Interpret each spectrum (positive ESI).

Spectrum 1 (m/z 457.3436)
84.0800,53(C5H10N+) 91.0534,12(C7H7+) 93.0705,15(C7H9+) 105.0686,11 107.0851,12(C8H11+) 112.0869,21 115.0860,14(C5H11N2O+) 116.0701,45(C5H10NO2+) 117.0684,12 119.0857,11(C9H11+) 121.1007,11(C9H13+) 129.0699,14(C10H9+) 129.1022,45(C6H13N2O+) 130.0863,100(C6H12NO2+) 131.0846,24(C10H11+) 133.1011,18(C10H13+) 143.0863,14(C11H11+) 145.1011,17(C11H13+) 147.1137,42 158.0927,74 159.1163,10(C12H15+) 171.1176,11(C13H15+) 175.1197,85 378.3026,12(C26H38N2+•) 396.3122,25(C26H40N2O+•) 402.3033,23(C28H38N2+•) 455.3853,68 457.3411,41(C28H45N2O3+ precursor)
Annotation?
Likely the lipid FA 22:6 amide of lysine (C28H44N2O3, [M+H]+). Estimated probability 0.70. Observed at 6.0 min.

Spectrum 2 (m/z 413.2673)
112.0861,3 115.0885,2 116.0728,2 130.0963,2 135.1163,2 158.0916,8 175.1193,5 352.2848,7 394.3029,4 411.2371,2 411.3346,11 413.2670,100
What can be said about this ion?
Tentative composition C24H38NaO4+. A better scan would help confirm this. Observed at 6.0 min.

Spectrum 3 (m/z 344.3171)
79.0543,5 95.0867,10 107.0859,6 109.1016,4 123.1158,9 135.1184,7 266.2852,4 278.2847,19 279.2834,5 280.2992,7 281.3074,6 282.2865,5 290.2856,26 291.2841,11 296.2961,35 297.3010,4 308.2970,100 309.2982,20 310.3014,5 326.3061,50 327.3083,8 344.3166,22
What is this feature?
Ion C20H42NO3+, likely [M+H]+ of C20H41NO3; structure open. Observed at 6.1 min.

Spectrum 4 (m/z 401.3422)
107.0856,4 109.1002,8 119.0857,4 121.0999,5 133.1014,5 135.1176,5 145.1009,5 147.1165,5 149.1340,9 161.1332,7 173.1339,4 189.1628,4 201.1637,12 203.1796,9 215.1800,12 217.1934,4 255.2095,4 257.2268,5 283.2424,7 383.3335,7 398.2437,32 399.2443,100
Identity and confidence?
Composition C27H45O2+; not identified further. Some main peaks are unassigned, so the spectrum may be mixed. Observed at 6.1 min.

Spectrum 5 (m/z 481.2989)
95.0850,8(C7H11+) 107.0851,9(C8H11+) 109.1008,10(C8H13+) 121.1011,14(C9H13+) 126.0218,100 135.1168,21(C10H15+) 147.1169,12(C11H15+) 149.1326,18(C11H17+) 159.1180,10 161.1329,13(C12H17+) 163.1484,13(C12H19+) 175.1487,9(C13H19+) 177.1282,15(C12H17O+) 187.1491,9 189.1641,12(C14H21+) 201.1644,10(C15H21+) 203.1799,9(C15H23+) 208.0642,16 213.1647,12(C16H21+) 215.1800,15(C16H23+) 217.1960,8(C16H25+) 241.1959,8(C18H25+) 302.1430,9 323.2742,47(C24H35+) 341.2848,55 342.2878,9 466.2988,74 467.3014,14
What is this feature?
Tentative composition C27H45O5S+. This ion alone may not settle the call. Estimated probability 0.62. Observed at 6.1 min.

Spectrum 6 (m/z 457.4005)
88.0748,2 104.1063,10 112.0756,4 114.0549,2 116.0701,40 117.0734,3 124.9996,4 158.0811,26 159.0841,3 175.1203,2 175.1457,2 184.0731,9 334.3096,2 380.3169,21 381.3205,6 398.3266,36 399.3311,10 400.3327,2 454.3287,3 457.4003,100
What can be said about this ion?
Ranked ion formulas (unconfirmed): C26H53N2O4+ 0.33. Precursor loses C3H9N to 398.3266. Fragments with one fitting formula: 116.0701 C5H10NO2+, 114.0549 C5H8NO2+, 104.1063 C5H14NO+. Possible markers: 104.1063 (choline). Observed at 6.2 min.

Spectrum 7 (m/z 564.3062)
86.0961,6(C5H12N+) 104.1064,32(C5H14NO+) 142.9384,7 146.9815,23(C2H5NaO4P+) 148.0041,11 359.2594,4(C23H35O3+) 505.2327,100(C25H39NaO7P+) 506.2356,32 507.2371,5 526.2961,6 561.2825,21 562.2877,14 564.3046,12(C28H48NNaO7P+ precursor)
Best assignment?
Likely the lipid LPC 20:5 (C28H48NO7P, [M+Na]+). Estimated probability 0.71. Observed at 6.2 min.

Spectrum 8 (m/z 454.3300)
86.0956,9(C5H12N+) 88.0745,5 104.1066,69(C5H14NO+) 105.1108,4 112.0749,11(C6H10NO+) 114.0548,5(C5H8NO2+) 116.0703,100(C5H10NO2+) 124.9992,19(C2H6O4P+) 158.0813,56(C7H12NO3+) 184.0736,65(C5H15NO4P+) 185.0781,5 334.3112,5 380.3159,42 381.3194,7 398.3271,89 399.3306,14 454.3272,24(C22H49NO6P+ precursor)
What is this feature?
Likely the lipid LPC O-14:0 (C22H48NO6P, [M+H]+). Estimated probability 0.77. Observed at 6.2 min.

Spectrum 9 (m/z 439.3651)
95.0854,2(C7H11+) 109.1001,2(C8H13+) 112.0858,7(C5H10N3+) 114.1026,4(C5H12N3+) 115.0862,7(C5H11N2O+) 116.0703,16(C5H10NO2+) 121.1012,2(C9H13+) 130.0967,4(C5H12N3O+) 158.0925,44(C6H12N3O2+) 159.0966,3 175.1192,35(C6H15N4O2+) 176.1214,4 265.2520,2(C18H33O+) 379.3331,4(C23H43N2O2+) 380.3163,23(C23H42NO3+) 381.3200,7 422.3373,11(C24H44N3O3+) 423.3451,5(C24H45N3O3+•) 437.1923,4 439.3645,100(C24H47N4O3+ precursor)
What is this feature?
A weak lead: FA 18:1 amide of arginine, C24H46N4O3, [M+H]+. Estimated probability 0.51. Observed at 6.2 min.

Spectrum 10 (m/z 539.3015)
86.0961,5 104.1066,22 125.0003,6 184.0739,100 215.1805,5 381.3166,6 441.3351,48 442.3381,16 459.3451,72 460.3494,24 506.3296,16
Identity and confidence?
Precursor loses SO3 to 459.3451. Fragments with one fitting formula: 104.1066 C5H14NO+. Possible markers: 104.1066 (choline). Observed at 6.3 min.

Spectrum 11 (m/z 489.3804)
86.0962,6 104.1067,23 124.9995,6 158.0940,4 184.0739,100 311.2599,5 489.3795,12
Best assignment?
Ranked ion formulas (unconfirmed): C28H49N4O3+ 0.11. Fragments with one fitting formula: 104.1067 C5H14NO+, 86.0962 C5H12N+. Possible markers: 104.1067 (choline). Observed at 6.4 min.

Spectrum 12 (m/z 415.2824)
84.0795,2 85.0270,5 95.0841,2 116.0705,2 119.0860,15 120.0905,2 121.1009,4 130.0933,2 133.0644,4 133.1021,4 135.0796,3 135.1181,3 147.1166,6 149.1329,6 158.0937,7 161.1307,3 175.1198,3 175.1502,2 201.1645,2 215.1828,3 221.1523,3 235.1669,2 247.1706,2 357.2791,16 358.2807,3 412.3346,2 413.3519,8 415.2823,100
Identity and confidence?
Fragments with one fitting formula: 149.1329 C11H17+, 147.1166 C11H15+, 121.1009 C9H13+, 119.0860 C9H11+, 116.0705 C5H10NO2+. Observed at 6.4 min.

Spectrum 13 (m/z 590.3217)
104.1067,31(C5H14NO+) 146.9821,22(C2H5NaO4P+) 385.2738,6(C25H37O3+) 531.2488,100(C27H41NaO7P+) 532.2537,35 533.2569,5 590.3202,10(C30H50NNaO7P+ precursor)
Annotation?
A weak lead: LPC 22:6, C30H50NO7P, [M+Na]+. Estimated probability 0.63. Observed at 6.4 min.

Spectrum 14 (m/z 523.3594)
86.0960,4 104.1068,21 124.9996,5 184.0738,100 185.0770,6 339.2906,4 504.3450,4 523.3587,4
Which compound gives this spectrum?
Composition C26H53NO7P+; not identified further. Likely class: Glycerophospholipids. What was isolated is the M+1 isotope of that ion. Estimated probability 0.98. Observed at 6.7 min.

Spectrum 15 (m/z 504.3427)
104.1066,21(C5H14NO+) 146.9820,7(C2H5NaO4P+) 184.0733,10 445.2694,100(C21H43NaO6P+) 446.2728,24 504.3435,11(C24H52NNaO6P+ precursor)
Identity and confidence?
A weak lead: LPC O-16:0, C24H52NO6P, [M+Na]+. Estimated probability 0.62. Observed at 6.7 min.

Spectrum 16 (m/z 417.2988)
129.0711,5 131.0849,5(C10H11+) 145.1006,5(C11H13+) 199.1471,5(C15H19+) 399.2860,9(C24H40NaO3+) 415.2980,8 417.2976,100(C24H42NaO4+ precursor)
Which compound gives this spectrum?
Tentative composition C24H42NaO4+. A better scan would help confirm this. Estimated probability 0.83. Observed at 7.0 min.

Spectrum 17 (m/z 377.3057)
95.0857,7(C7H11+) 105.0689,8(C8H9+) 107.0855,13(C8H11+) 121.0657,8 121.1009,11(C9H13+) 123.0794,16(C8H11O+) 133.1009,9(C10H13+) 135.0799,21(C9H11O+) 135.1162,10(C10H15+) 149.1340,7 159.1160,9(C12H15+) 161.1334,10 163.1491,14 175.1461,15 177.1269,9(C12H17O+) 179.1436,16(C12H19O+) 189.1633,9(C14H21+) 191.1436,35(C13H19O+) 192.1495,7 203.1800,11(C15H23+) 233.1935,7 303.2306,8(C20H31O2+) 303.3048,7(C22H39+) 331.3001,70(C23H39O+) 332.3045,19 359.2964,100 360.2957,26 375.2563,7
Which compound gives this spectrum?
Composition C24H41O3+; not identified further. Estimated probability 0.99. Observed at 7.1 min.
Chance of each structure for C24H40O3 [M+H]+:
CCCCCc1oc(C=CCCCCCCCCCCC(=O)O)c(C)c1C (in silico) 0.12
not listed 0.88

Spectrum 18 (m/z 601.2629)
146.9815,1 184.0739,1(C9H12O4+•) 198.9725,3(C3H3O10+) 228.9744,1 270.9872,6 288.9975,4 301.2081,1 345.0225,5(C14H10NaO9+) 509.2046,2 510.2040,1(C23H35NaO11+•) 599.2430,1 601.2625,100(C30H42NaO11+ precursor)
What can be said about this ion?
Tentative composition C30H42NaO11+. A better scan would help confirm this. Estimated probability 0.73. Observed at 7.1 min.

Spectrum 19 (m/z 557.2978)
81.0685,5 83.0849,5(C6H11+) 85.1006,8(C6H13+) 95.0847,10(C7H11+) 98.9841,6 104.1073,4 109.1010,7(C8H13+) 123.1170,5(C9H15+) 131.0849,5(C10H11+) 145.1017,5(C11H13+) 155.0102,8 159.1182,4 173.0230,5 176.9924,15 195.0036,33 239.2375,47(C16H31O+) 240.2404,8 257.2475,9(C16H33O2+) 269.0419,5 313.2752,100(C19H37O3+) 314.2769,23 361.2743,6(C23H37O3+) 385.2751,9(C22H41O3S+) 463.2209,9(C18H39O11S+) 499.2798,13 537.2609,5 555.2681,38
What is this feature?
A weak lead: SQMG 16:0, C25H48O11S, [M+H]+. Estimated probability 0.60. Observed at 7.1 min.

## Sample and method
Organism or sample type: Kyphosus hawaiiensis
Acquired on: maXis
Preparation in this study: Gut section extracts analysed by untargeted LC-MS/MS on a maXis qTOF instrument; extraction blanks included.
Setting: farmed
Treatment: Gracilaria diet
Material: gut (foregut or midgut)
Data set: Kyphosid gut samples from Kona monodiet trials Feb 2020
